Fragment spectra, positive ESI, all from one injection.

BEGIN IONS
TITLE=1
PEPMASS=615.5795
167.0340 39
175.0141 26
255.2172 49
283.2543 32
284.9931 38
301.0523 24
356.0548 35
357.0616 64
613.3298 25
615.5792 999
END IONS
Tentative composition C38H76N2NaO2+. This scan alone may not settle the call. Elutes at 533 s.

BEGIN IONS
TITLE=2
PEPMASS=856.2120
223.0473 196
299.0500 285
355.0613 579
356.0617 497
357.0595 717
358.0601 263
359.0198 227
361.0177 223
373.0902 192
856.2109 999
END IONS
Tentative composition C42H40NaO18+. The selected precursor is its M+1 isotope peak. Estimated probability 0.83. Elutes at 455 s.

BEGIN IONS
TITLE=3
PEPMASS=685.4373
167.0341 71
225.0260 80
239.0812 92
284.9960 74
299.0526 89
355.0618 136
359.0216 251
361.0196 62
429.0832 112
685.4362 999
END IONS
Tentative composition C42H63NaO4P+. This ion alone may not settle the call. Elutes at 539 s.

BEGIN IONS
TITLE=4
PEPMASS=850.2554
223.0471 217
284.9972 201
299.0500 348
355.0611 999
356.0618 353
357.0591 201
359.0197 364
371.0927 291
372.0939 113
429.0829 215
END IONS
Tentative composition C42H44NO18+. This ion alone may not settle the call. Estimated probability 0.82. Elutes at 454 s.
Annotated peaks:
  429.0829 C21H17O10+
  371.0927 C23H15O5+
  284.9972 C6H7NO12+•
  223.0471 C10H9NO5+•

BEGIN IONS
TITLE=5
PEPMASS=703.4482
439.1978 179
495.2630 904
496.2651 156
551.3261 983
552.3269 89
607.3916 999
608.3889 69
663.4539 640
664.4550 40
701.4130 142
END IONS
Tentative composition C42H65NaO5P+. Estimated probability 0.87. Elutes at 510 s.
Annotated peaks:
  663.4539 C42H64O4P+ loss of HNaO
  607.3916 C38H56O4P+ loss of C4H9NaO
  551.3261 C32H49NaO4P+ loss of C10H16O
  495.2630 C28H41NaO4P+

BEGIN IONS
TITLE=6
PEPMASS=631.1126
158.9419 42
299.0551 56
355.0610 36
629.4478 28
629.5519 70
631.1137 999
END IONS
Likely inorganic or metal-containing ion. This scan alone may not settle the call. Estimated probability 0.78. Elutes at 495 s.

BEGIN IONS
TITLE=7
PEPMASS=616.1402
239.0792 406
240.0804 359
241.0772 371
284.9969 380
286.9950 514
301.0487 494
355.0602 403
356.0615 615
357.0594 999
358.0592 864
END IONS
Candidate ion formulas, none certain: C20H31N3O17P+ (100% of fragment height). Elutes at 496 s.

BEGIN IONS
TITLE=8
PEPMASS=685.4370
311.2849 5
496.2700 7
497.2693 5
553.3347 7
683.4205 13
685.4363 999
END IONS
Composition C42H63NaO4P+; not identified further. This ion alone may not settle the call. Elutes at 495 s.

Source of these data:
MS platform: impact HD
Study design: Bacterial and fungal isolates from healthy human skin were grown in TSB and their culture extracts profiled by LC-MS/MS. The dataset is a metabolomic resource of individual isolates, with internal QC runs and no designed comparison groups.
Run type: pooled QC
Data set: Human Skin Microbiome Isolates
